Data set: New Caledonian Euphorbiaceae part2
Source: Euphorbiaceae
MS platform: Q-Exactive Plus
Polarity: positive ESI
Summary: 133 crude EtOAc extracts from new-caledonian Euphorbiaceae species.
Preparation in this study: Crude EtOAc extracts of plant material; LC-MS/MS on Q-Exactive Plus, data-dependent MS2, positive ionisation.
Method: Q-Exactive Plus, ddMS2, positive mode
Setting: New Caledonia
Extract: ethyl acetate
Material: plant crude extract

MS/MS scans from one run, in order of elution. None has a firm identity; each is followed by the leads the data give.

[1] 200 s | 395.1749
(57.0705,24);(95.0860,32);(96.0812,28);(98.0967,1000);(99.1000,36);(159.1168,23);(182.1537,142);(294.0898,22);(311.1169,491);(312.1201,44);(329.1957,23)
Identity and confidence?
Fragments with one fitting formula: 98.0967 C6H12N+.

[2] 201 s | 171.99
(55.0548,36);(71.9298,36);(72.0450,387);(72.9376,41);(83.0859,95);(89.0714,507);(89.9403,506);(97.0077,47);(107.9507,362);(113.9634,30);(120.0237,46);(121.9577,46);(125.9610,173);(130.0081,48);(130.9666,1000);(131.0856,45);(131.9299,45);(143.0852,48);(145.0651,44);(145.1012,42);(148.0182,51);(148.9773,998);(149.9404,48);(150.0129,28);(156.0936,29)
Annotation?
Reads as inorganic or metal-containing ion.

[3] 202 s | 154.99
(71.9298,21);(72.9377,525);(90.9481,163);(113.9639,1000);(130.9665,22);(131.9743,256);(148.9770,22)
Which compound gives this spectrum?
Reads as inorganic or metal-containing ion.

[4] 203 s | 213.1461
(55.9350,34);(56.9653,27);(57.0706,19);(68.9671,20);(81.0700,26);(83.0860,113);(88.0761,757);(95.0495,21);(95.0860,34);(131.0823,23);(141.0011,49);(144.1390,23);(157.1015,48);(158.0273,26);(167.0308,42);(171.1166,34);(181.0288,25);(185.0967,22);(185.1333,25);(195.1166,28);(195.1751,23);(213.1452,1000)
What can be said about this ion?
No annotation.

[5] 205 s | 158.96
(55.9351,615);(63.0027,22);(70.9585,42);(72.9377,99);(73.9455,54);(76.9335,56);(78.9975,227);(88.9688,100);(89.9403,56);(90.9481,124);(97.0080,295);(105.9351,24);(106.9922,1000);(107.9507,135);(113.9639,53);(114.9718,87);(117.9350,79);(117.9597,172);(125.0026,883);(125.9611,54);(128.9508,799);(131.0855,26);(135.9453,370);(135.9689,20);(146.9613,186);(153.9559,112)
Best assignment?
Reads as inorganic or metal-containing ion.

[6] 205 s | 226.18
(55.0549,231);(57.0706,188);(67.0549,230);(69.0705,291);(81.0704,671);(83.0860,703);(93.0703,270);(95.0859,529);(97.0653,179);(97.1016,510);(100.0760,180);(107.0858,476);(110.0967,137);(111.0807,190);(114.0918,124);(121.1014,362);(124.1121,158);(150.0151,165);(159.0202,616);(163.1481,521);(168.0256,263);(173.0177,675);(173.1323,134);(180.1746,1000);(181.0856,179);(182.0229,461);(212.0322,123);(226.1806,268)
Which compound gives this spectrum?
Fragments with one fitting formula: 124.1121 C8H14N+, 114.0918 C6H12NO+, 111.0807 C7H11O+, 110.0967 C7H12N+, 107.0858 C8H11+, 100.0760 C5H10NO+, 97.1016 C7H13+, 97.0653 C6H9O+, 95.0859 C7H11+, 93.0703 C7H9+, 83.0860 C6H11+, 81.0704 C6H9+, 69.0705 C5H9+, 67.0549 C5H7+, 57.0706 C4H9+, 55.0549 C4H7+.

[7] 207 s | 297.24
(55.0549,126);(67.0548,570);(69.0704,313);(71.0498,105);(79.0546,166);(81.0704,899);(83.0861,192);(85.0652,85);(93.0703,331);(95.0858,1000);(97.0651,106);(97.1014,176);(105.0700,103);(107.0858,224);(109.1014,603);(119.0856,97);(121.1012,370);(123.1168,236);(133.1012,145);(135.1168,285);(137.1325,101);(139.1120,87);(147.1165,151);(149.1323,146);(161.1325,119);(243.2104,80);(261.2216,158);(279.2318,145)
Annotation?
Fragments with one fitting formula: 97.1014 C7H13+, 97.0651 C6H9O+, 95.0858 C7H11+, 93.0703 C7H9+, 85.0652 C5H9O+, 83.0861 C6H11+, 81.0704 C6H9+, 79.0546 C6H7+, 71.0498 C4H7O+, 69.0704 C5H9+, 67.0548 C5H7+, 55.0549 C4H7+.

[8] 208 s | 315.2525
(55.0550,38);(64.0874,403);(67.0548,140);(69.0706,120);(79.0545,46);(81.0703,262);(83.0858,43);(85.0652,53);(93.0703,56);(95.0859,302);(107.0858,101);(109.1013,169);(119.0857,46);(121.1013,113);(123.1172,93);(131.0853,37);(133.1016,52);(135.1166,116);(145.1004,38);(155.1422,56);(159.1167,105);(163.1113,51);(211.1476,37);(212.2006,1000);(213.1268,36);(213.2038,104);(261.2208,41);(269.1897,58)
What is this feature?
Fragments with one fitting formula: 109.1013 C8H13+, 107.0858 C8H11+, 95.0859 C7H11+, 93.0703 C7H9+, 85.0652 C5H9O+, 81.0703 C6H9+, 69.0706 C5H9+, 67.0548 C5H7+.

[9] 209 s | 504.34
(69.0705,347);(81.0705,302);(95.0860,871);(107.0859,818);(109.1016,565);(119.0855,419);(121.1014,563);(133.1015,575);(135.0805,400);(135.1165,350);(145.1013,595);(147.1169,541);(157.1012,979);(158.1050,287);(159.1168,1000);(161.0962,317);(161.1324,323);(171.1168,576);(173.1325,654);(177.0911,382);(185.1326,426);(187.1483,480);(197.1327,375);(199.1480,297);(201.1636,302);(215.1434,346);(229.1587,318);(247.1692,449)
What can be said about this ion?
Ion formula probably C30H47O6+. The selected precursor is its M+1 isotope peak.

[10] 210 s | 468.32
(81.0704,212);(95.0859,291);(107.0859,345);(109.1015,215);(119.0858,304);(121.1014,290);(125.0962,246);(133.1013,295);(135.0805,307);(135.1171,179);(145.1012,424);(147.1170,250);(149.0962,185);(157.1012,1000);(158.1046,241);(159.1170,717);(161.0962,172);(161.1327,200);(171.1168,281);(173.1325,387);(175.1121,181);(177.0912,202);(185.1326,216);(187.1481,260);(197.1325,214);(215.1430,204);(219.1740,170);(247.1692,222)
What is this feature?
Ion formula probably C30H43O4+. The selected precursor is its M+1 isotope peak.

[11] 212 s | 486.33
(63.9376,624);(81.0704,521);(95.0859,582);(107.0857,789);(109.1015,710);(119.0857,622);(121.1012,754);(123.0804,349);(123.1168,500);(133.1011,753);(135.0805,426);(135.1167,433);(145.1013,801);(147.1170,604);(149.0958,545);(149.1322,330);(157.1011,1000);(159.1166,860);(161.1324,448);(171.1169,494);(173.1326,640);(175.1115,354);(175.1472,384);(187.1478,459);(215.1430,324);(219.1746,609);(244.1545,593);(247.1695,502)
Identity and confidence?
Ion formula C30H45O5+; adduct and structure open. The selected precursor is its M+1 isotope peak.

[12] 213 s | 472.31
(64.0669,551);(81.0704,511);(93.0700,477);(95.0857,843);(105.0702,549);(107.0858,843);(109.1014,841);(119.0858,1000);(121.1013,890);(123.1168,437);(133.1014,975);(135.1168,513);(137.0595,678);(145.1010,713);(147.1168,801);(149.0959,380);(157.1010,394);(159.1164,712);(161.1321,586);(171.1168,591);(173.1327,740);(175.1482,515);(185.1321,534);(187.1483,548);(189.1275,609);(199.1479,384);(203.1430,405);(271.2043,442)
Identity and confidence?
Fragments with one fitting formula: 171.1168 C13H15+, 157.1010 C12H13+, 119.0858 C9H11+, 109.1014 C8H13+, 107.0858 C8H11+, 105.0702 C8H9+, 95.0857 C7H11+, 93.0700 C7H9+, 81.0704 C6H9+.

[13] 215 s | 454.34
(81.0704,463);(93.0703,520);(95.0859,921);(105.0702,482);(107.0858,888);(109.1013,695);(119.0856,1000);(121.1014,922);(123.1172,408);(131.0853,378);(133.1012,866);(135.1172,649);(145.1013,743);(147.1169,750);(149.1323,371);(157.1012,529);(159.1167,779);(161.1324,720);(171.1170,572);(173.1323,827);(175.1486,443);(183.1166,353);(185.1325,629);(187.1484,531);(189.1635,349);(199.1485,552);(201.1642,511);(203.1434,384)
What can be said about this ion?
Ion formula C30H45O3+; adduct and structure open. The selected precursor is its M+1 isotope peak.

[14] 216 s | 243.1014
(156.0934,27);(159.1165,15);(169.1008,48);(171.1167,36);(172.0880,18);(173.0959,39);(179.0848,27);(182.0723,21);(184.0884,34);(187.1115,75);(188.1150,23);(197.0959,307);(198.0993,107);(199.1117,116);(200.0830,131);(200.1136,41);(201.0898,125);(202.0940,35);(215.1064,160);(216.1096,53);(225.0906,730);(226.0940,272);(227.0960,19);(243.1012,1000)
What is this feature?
Fragments with one fitting formula: 169.1008 C13H13+.

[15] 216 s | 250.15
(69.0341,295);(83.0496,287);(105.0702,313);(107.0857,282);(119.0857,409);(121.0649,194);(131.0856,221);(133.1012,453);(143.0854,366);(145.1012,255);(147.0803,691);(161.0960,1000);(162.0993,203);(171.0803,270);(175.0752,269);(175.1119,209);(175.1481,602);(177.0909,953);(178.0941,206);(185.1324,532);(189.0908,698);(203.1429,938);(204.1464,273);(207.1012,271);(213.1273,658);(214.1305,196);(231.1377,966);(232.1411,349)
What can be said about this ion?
No annotation.
